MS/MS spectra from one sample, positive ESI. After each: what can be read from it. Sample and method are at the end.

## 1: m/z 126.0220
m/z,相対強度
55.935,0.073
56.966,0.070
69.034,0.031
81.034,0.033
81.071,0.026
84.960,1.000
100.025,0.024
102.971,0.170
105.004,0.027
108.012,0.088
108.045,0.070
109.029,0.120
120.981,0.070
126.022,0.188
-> Composition C2H8NO3S+; not identified further. Some main peaks are unassigned, so the spectrum may be mixed. It comes off at 18 s.

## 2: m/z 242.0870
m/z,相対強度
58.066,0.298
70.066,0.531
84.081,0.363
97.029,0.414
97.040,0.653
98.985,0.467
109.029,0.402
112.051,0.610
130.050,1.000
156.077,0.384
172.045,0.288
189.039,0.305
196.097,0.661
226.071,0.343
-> By mass alone: 156.077 C6H10N3O2+, 112.051 C4H6N3O+, 97.040 C4H5N2O+, 84.081 C5H10N+. Possible markers: 84.081 (lysine or pipecolate immonium). Formula: undetermined. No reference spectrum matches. It comes off at 19 s.

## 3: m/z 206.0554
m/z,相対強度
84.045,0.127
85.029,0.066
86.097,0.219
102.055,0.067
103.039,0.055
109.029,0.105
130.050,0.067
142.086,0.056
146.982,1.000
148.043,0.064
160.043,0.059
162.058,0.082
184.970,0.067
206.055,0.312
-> Tentatively Phosphocholine, C[N+](C)(C)CCOP(=O)([O-])O (C5H14NO4P, [M+Na]+). (p = 0.57). It comes off at 18 s.
Peaks:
  84.045 = C4H6NO+ (CH8NaO3P lost)
  86.097 = C5H12N+ (H2NaO4P lost)
  146.982 = C2H5NaO4P+ (C3H9N lost)
  206.055 = precursor
Structure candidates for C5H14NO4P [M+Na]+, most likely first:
  Phosphocholine, C[N+](C)(C)CCOP(=O)([O-])O 0.57
  other 0.43

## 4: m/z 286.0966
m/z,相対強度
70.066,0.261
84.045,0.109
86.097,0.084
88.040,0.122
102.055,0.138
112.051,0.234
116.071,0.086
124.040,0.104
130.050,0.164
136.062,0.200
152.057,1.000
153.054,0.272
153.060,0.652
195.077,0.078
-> By mass alone: 136.062 C5H6N5+, 130.050 C5H8NO3+, 124.040 C6H6NO2+, 116.071 C5H10NO2+, 112.051 C4H6N3O+, 102.055 C4H8NO2+, 88.040 C3H6NO2+, 86.097 C5H12N+, 84.045 C4H6NO+. Possible markers: 136.062 (protonated adenine). Formula: undetermined. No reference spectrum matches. It comes off at 21 s.

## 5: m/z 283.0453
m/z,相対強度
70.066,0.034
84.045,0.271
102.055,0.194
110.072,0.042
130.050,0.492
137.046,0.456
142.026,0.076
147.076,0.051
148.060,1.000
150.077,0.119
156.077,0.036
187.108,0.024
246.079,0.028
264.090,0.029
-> By mass alone: 150.077 C6H8N5+, 147.076 C5H11N2O3+, 137.046 C5H5N4O+, 130.050 C5H8NO3+, 102.055 C4H8NO2+. Formula: undetermined. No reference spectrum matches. It comes off at 19 s.

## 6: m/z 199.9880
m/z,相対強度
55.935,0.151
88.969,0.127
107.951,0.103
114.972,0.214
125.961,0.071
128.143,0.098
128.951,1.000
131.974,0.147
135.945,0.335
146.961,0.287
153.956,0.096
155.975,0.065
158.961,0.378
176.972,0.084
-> Likely inorganic or metal-containing ion. (p = 0.80). It comes off at 4 s.

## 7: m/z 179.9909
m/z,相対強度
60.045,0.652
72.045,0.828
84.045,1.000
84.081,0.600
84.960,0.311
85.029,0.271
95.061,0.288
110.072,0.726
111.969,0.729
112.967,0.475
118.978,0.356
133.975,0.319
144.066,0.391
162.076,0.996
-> Likely inorganic or metal-containing ion. A better scan would help confirm this. (p = 0.78). It comes off at 13 s.

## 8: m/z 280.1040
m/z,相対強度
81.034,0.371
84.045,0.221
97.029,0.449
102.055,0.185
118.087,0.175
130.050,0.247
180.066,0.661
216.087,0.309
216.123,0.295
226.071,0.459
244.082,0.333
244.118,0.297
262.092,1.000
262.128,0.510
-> Tentative composition C10H19N2O5S+. What was isolated is the M+1 isotope of that ion. (p = 0.56). It comes off at 17 s.

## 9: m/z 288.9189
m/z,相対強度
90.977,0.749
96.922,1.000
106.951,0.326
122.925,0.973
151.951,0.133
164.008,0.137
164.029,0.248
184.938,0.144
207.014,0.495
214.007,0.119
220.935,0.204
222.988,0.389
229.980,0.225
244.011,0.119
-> Likely inorganic or metal-containing ion. (p = 0.80). It comes off at 14 s.

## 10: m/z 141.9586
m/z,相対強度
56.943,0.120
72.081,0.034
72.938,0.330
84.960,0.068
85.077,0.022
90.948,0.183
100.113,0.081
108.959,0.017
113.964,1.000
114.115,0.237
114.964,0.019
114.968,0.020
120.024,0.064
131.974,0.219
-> Likely inorganic or metal-containing ion. (p = 0.80). It comes off at 11 s.

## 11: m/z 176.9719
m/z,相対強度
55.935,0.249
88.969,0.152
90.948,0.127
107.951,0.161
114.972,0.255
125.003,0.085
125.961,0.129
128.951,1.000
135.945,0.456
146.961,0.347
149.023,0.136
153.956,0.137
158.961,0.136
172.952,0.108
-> Likely inorganic or metal-containing ion. (p = 0.80). It comes off at 4 s.

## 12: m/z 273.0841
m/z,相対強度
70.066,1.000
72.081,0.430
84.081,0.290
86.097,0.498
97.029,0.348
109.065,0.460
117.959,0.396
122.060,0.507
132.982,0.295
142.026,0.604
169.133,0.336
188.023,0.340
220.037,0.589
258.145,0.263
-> By mass alone: 122.060 C7H8NO+, 109.065 C7H9O+, 97.029 C5H5O2+, 86.097 C5H12N+, 84.081 C5H10N+. Possible markers: 86.097 (leucine or isoleucine immonium), 84.081 (lysine or pipecolate immonium). Formula: undetermined. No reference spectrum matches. It comes off at 21 s.

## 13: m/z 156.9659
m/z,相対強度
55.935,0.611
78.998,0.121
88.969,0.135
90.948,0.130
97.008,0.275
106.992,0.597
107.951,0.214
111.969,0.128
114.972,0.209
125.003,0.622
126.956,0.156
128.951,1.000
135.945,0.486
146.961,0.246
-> Likely inorganic or metal-containing ion. (p = 0.80). It comes off at 6 s.

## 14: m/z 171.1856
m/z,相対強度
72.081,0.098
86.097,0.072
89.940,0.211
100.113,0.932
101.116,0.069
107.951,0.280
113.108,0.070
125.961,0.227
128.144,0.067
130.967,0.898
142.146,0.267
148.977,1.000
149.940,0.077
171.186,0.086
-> Composition C10H23N2+; not identified further. A better scan would help confirm this. Some main peaks are unassigned, so the spectrum may be mixed. It comes off at 4 s.

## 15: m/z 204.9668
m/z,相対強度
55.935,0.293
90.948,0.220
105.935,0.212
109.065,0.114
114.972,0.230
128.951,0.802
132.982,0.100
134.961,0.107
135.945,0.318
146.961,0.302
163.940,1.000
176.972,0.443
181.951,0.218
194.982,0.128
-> Likely inorganic or metal-containing ion. (p = 0.80). It comes off at 7 s.

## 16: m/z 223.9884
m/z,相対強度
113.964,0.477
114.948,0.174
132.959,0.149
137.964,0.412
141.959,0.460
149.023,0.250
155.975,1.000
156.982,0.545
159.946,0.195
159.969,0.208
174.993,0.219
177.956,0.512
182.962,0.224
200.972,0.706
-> Likely inorganic or metal-containing ion. (p = 0.80). It comes off at 5 s.

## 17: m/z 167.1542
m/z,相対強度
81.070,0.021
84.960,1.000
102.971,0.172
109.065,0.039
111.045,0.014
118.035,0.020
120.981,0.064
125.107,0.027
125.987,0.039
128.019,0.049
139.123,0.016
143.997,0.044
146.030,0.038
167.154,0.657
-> Tentative composition C10H19N2+. The call may need more than this one scan. Some main peaks are unassigned, so the spectrum may be mixed. It comes off at 10 s.

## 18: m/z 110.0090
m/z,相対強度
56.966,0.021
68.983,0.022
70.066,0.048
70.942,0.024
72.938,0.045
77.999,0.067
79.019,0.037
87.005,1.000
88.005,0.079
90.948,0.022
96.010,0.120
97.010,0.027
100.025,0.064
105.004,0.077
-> Probably not a sample metabolite as such: magnesium adduct ion, MgC3H4NO2+. (p = 0.94). It comes off at 8 s.

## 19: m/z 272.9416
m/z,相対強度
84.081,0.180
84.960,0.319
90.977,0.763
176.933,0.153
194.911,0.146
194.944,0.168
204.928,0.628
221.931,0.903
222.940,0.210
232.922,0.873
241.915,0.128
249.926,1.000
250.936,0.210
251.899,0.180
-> Likely inorganic or metal-containing ion. (p = 0.80). It comes off at 12 s.

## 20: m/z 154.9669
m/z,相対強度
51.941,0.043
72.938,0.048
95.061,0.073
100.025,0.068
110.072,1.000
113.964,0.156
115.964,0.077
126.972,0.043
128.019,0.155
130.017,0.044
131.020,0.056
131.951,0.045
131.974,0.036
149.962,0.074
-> Likely inorganic or metal-containing ion. A better scan would help confirm this. (p = 0.78). It comes off at 12 s.

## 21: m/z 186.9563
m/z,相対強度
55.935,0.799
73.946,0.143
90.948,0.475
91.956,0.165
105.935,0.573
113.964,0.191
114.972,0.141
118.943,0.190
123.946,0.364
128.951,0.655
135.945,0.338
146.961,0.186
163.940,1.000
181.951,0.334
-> Likely inorganic or metal-containing ion. (p = 0.80). It comes off at 4 s.

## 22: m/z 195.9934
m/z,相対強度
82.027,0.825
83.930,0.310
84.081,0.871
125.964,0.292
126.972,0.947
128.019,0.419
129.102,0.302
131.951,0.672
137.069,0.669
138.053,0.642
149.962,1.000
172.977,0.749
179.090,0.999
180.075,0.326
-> Likely inorganic or metal-containing ion. A better scan would help confirm this. (p = 0.78). It comes off at 13 s.

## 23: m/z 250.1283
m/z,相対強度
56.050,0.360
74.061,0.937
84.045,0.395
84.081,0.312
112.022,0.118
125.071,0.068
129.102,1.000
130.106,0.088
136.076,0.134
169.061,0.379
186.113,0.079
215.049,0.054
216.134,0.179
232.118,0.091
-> Tentative composition C10H20NO6+. Class: Carboxylic acids and derivatives. (p = 0.69). It comes off at 20 s.
Peaks:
  56.050 = C3H6N+ (C7H14O6 lost)
  74.061 = C3H8NO+ (C7H12O5 lost)
  84.045 = C4H6NO+ (C6H14O5 lost)
  84.081 = C5H10N+ (C5H10O6 lost)
  136.076 = C8H10NO+ (C2H10O5 lost)
  186.113 = C9H16NO3+ (CH2O2 + H2O lost)
  232.118 = C10H18NO5+ (H2O lost)
Structure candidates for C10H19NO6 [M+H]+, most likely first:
  Conagenin, CC(O)C(C)C(O)C(=O)NC(C)(CO)C(=O)O 0.16
  CC(O)C(NC(=O)C(O)C(C)(C)CO)C(=O)O (in silico) 0.09
  other 0.75

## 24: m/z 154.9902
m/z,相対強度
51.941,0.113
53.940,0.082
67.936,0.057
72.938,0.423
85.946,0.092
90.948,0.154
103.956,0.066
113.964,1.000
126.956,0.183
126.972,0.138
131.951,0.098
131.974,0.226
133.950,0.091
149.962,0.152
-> Likely inorganic or metal-containing ion. (p = 0.80). It comes off at 12 s.

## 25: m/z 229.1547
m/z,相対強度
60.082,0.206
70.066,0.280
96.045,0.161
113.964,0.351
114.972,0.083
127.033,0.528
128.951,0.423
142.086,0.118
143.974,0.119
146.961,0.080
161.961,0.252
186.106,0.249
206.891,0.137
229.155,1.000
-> Tentative composition C11H21N2O3+. A better scan would help confirm this. Some main peaks are unassigned, so the spectrum may be mixed. It comes off at 17 s.

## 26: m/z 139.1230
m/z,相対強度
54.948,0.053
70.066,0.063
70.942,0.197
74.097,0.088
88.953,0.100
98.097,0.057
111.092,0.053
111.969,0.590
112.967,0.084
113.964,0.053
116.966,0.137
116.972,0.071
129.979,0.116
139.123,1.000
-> Tentative composition C8H15N2+. This ion alone may not settle the call. Some main peaks are unassigned, so the spectrum may be mixed. It comes off at 5 s.

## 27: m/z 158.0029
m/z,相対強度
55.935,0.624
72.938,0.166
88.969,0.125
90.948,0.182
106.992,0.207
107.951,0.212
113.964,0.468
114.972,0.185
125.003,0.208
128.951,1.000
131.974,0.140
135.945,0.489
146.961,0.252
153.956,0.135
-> Likely inorganic or metal-containing ion. (p = 0.80). It comes off at 7 s.

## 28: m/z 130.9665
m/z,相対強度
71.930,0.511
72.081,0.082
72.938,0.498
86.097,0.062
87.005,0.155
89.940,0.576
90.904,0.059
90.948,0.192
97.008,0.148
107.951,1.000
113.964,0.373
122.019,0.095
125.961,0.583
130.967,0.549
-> Probably not a sample metabolite as such: iron adduct ion, FeC2H5NO2+. (p = 0.97). It comes off at 3 s.

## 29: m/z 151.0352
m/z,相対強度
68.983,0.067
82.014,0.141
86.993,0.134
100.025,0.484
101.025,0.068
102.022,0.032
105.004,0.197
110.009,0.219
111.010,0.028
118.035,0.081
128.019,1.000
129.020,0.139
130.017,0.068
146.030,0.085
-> Probably not a sample metabolite as such: magnesium adduct ion, MgC5H7N2O2+. (p = 0.79). It comes off at 13 s.

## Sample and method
Sample origin: Homo sapiens
MS platform: Q Exactive
Study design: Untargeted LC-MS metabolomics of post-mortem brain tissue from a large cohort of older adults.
Material: brain tissue
Title: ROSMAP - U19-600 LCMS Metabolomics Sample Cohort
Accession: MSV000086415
